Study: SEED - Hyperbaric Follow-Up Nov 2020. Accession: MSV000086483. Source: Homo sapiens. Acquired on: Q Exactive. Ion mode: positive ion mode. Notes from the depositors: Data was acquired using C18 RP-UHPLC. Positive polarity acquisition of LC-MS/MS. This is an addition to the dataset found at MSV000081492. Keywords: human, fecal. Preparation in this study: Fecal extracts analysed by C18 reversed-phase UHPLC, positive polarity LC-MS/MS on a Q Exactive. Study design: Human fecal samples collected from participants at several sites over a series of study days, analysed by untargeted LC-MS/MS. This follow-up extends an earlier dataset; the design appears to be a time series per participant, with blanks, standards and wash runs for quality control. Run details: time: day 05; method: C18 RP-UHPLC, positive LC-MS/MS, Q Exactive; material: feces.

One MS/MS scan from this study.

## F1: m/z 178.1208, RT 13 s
vs, above 70% of base peak | 84.0814 [C5H10N+]
m, 10-30% | 70.0659 [C4H8N+], 129.1026
w, below 10% | 56.0503, 67.0550, 84.0451 [C4H6NO+], 85.0848, 110.0716, 130.0862, 133.0373, 147.1129, 156.0771, 178.1222 [C11H16NO+ (precursor)]
C11H16NO+; most likely C11H15NO as [M+H]+. No structure assigned. (p = 0.86)
